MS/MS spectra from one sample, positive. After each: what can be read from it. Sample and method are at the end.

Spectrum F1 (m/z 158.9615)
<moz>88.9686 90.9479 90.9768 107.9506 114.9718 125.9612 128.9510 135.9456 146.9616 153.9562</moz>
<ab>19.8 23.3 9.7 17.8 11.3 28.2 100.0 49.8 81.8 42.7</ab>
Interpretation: Likely inorganic or metal-containing ion. RT 32 s.

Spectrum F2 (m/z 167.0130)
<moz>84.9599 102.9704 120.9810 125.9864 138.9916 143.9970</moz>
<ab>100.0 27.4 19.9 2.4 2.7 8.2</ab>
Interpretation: Likely inorganic or metal-containing ion. RT 38 s.

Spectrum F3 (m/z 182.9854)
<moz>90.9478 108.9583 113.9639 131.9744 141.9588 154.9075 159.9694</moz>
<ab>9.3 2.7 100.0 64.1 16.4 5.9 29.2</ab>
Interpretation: Likely inorganic or metal-containing ion. RT 42 s.

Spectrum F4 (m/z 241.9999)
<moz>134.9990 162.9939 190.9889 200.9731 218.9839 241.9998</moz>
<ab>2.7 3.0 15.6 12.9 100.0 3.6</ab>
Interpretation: Likely inorganic or metal-containing ion. RT 43 s.

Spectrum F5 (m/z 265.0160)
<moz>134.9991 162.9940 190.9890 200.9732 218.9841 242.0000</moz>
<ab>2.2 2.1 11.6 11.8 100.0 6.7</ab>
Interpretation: Likely metal adduct ion. RT 44 s.

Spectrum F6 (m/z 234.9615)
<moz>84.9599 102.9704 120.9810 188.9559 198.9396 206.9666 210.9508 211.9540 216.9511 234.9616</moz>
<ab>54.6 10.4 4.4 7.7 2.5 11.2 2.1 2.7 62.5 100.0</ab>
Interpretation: Likely inorganic or metal-containing ion. RT 44 s.

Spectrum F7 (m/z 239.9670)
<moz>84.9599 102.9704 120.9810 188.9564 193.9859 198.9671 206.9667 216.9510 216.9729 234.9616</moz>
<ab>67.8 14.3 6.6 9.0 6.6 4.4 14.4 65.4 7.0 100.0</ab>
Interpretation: Likely inorganic or metal-containing ion. RT 45 s.

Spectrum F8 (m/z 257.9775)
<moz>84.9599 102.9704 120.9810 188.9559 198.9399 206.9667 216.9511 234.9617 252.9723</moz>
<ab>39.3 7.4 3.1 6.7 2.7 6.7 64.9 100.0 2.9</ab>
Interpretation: Likely inorganic or metal-containing ion. RT 45 s.

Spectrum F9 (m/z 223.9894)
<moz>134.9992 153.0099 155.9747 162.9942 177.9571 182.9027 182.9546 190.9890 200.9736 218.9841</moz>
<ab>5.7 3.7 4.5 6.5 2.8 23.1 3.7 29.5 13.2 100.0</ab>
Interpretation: Likely inorganic or metal-containing ion. RT 45 s.

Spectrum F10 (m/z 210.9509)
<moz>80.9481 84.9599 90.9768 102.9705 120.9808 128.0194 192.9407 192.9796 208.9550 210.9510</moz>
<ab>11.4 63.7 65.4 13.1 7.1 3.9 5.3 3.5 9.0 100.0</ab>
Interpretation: Likely inorganic or metal-containing ion. RT 46 s.

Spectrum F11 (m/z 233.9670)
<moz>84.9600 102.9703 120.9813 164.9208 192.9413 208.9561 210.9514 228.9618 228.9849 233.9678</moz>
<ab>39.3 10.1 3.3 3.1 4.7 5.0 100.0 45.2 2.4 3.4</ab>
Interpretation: Likely inorganic or metal-containing ion. RT 46 s.

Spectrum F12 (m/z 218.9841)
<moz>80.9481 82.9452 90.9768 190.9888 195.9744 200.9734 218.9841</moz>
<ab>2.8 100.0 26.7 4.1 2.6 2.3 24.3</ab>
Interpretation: Likely inorganic or metal-containing ion. RT 46 s.

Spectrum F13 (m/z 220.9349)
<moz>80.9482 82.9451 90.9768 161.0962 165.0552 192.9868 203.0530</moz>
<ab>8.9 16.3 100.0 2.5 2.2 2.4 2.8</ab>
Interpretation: Likely inorganic or metal-containing ion. This scan alone may not settle the call. RT 47 s.

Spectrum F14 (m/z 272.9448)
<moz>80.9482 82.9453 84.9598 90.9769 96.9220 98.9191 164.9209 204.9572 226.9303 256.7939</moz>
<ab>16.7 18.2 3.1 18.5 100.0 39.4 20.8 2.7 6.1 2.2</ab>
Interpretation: Likely inorganic or metal-containing ion. RT 47 s.

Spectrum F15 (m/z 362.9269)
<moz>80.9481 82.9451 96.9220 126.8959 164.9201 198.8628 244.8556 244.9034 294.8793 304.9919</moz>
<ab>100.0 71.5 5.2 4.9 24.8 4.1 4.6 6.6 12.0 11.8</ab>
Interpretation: Likely inorganic or metal-containing ion. RT 48 s.

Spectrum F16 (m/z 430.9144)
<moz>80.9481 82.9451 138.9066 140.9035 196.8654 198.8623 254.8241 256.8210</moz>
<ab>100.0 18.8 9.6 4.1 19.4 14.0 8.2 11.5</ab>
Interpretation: Likely inorganic or metal-containing ion. RT 48 s.

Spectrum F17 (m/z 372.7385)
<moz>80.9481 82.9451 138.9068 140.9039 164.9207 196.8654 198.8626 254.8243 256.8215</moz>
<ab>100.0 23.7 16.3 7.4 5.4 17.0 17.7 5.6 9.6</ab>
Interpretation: Likely inorganic or metal-containing ion. RT 50 s.

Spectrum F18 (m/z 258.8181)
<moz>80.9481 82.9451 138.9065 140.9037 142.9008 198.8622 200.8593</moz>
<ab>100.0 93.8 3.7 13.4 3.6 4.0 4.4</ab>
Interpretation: Likely inorganic or metal-containing ion. RT 50 s.

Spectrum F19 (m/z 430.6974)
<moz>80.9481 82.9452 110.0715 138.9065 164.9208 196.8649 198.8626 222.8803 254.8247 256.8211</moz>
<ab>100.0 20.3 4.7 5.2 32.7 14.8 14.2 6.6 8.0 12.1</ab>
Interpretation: Likely inorganic or metal-containing ion. RT 51 s.

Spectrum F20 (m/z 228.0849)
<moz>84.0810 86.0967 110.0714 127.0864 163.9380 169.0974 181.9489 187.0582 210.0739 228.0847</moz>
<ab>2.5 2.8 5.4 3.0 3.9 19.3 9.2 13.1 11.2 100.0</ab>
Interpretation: Losses from the precursor: H2O to 210.0739. Ion formula probably C8H15NNaO5+. This scan alone may not settle the call. RT 52 s.

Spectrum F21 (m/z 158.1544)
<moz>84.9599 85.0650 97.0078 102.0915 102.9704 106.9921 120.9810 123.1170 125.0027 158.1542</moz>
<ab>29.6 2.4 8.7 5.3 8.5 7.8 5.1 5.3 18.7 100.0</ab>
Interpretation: Losses from the precursor: H2O + NH3 to 123.1170, C4H8 to 102.0915. C9H20NO+; most likely C9H19NO as [M+H]+. No structure assigned. RT 56 s.

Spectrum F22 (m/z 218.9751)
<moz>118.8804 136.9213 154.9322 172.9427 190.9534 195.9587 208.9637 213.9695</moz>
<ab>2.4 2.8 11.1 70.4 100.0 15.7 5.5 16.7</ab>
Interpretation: Likely inorganic or metal-containing ion. RT 59 s.

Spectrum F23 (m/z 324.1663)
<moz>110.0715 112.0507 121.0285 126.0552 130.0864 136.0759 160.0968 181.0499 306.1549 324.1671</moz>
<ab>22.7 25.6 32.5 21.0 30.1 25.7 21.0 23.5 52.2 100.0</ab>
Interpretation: Losses from the precursor: H2O to 306.1549. Fragment formulas: 306.1549 C13H24NO7+, 130.0864 C6H12NO2+, 121.0285 C7H5O2+. C13H26NO8+; most likely C13H25NO8 as [M+H]+. No structure assigned. RT 66 s.

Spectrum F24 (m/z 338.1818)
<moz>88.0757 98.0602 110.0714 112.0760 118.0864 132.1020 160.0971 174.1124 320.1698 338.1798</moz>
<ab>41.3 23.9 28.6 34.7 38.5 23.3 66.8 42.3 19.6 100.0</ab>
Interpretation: C14H28NO8+; most likely C14H27NO8 as [M+H]+. No structure assigned. RT 69 s.

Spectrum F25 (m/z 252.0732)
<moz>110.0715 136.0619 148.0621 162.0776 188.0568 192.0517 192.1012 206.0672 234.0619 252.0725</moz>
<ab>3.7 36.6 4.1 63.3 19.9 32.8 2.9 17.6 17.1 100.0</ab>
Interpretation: Losses from the precursor: H2O to 234.0619, CH2O2 to 206.0672, C2H4O2 to 192.0517, CH2O2 + H2O to 188.0568. Tentatively 2-(9H-purin-6-ylamino)butanedioic acid, O=C(O)CC(Nc1ncnc2[nH]cnc12)C(=O)O (C9H9N5O4, [M+H]+). Likely class: Carboxylic acids and derivatives. RT 72 s.
Possible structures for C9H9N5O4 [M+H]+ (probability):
  2-(9H-purin-6-ylamino)butanedioic acid, O=C(O)CC(Nc1ncnc2[nH]cnc12)C(=O)O (0.70)
  something else (0.30)

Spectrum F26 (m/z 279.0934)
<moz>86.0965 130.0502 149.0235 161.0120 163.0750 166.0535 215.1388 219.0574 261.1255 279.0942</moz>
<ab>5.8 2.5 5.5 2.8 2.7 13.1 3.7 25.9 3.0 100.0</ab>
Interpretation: Small ions: 86.0965 C5H12N+. RT 72 s.

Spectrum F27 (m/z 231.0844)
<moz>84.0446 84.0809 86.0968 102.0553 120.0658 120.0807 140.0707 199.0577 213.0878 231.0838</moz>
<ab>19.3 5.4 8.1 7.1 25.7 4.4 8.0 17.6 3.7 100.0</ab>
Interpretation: Losses from the precursor: CH4O to 199.0577. Small ions: 140.0707 C7H10NO2+, 120.0658 C4H10NO3+, 84.0446 C4H6NO+. RT 73 s.

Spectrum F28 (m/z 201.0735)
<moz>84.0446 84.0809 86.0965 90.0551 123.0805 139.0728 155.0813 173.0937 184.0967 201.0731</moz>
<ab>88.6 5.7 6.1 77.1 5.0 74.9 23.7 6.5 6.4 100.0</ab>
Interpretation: Ion formula probably C7H14NaO5+. The call may need more than this one scan. RT 74 s.

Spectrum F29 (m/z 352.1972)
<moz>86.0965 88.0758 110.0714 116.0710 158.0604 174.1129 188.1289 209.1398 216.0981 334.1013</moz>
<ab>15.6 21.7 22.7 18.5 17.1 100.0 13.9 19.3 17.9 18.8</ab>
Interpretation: Small ions: 174.1129 C8H16NO3+, 88.0758 C4H10NO+. Ranked ion formulas (unconfirmed): C15H30NO8+, score 0.76. RT 75 s.

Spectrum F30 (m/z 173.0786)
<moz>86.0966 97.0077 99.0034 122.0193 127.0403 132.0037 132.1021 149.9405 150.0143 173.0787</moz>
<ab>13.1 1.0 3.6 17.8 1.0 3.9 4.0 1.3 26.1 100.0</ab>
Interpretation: No confident match or formula. RT 78 s.

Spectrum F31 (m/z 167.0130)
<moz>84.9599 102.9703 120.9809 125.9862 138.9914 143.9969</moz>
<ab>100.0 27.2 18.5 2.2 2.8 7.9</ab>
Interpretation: Likely inorganic or metal-containing ion. RT 79 s.

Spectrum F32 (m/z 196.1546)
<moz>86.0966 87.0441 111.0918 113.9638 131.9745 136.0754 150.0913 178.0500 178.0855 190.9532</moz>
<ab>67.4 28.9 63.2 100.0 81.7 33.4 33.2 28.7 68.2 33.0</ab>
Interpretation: Small ions: 111.0918 C6H11N2+. RT 80 s.

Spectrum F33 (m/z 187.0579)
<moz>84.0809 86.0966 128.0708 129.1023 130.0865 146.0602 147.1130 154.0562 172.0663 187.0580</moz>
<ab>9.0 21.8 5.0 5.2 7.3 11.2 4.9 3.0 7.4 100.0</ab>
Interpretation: No annotation. RT 86 s.

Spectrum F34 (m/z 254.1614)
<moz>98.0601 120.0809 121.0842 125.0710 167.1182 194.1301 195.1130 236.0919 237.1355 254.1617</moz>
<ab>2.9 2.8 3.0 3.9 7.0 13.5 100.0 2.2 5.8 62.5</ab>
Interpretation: Tentatively Verpacamide A, NC(N)=NCCCC1NC(=O)C2CCCN2C1=O or a related isomer (C11H19N5O2, [M+H]+). Likely class: Carboxylic acids and derivatives. RT 87 s.
Possible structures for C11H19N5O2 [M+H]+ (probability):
  Verpacamide A, NC(N)=NCCCC1NC(=O)C2CCCN2C1=O (0.59)
  something else (0.41)

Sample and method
Source given for the study: environmental samples
Mass spectrometer: Q Exactive
Material: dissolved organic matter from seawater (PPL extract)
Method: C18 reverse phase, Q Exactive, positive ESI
Extract: solid phase extraction (PPL), methanol
Data set: Lab ETNP 2017 and 2018
Tags: DOM, marine metabolomes
